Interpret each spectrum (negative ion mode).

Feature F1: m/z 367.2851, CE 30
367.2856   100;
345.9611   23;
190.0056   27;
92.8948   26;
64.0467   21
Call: Ion formula probably C22H39O4-. A better scan would help confirm this. The spectrum may be mixed. Retention 176 s.

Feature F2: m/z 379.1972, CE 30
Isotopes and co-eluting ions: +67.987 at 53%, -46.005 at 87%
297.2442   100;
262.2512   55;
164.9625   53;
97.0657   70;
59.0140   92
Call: Ion formula probably C17H31O9-. A better scan would help confirm this. Retention 176 s.

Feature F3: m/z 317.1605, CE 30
234.9754   14;
113.0610   14 <C6H9O2->;
99.0453   51 <C5H7O2->;
87.0091   35 <C3H3O3->;
62.9466   14;
59.0138   100 <C2H3O2->
Call: Ion formula probably C15H25O7-. Confidence 0.84. The spectrum may be mixed. Retention 177 s.

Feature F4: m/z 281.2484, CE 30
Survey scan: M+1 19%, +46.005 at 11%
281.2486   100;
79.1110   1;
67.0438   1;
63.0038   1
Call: Ion formula probably C18H33O2-. May be an in-source fragment. Retention 177 s.

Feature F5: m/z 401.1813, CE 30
290.7552   18;
92.9660   17;
80.9169   23;
59.0138   100 <C2H3O2->
Call: Ion formula probably C19H29O9-. Confidence 0.72. The spectrum may be mixed. Retention 176 s.

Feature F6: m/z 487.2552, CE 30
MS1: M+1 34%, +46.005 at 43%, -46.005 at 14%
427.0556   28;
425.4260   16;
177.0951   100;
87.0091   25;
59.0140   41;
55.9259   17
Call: Formula: undetermined. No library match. Retention 177 s.

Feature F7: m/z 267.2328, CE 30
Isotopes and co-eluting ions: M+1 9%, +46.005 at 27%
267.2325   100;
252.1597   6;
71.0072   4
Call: Ion formula probably C17H31O2-. A better scan would help confirm this. Retention 177 s.

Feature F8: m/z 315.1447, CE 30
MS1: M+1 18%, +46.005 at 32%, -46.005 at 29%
315.1429   25 <precursor>;
297.2428   27;
113.0607   23 <C6H9O2->;
87.0087   22 <C3H3O3->;
59.0138   100 <C2H3O2->
Call: Composition C15H23O7-; not identified further. A better scan would help confirm this. Confidence 0.91. Retention 177 s.

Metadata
Organism or sample type: Caenorhabditis elegans
MS platform: Thermo Orbitrap ID-X Tribrid
Method: negative mode lipidomics, C18
Medium: NGM plates with OP50, 51 mM NaCl
Genotype: wild type
Time: day 1 adult
Material: whole worms (day 1 adults)
Sample: sample source: C.Elegans tissue
Project: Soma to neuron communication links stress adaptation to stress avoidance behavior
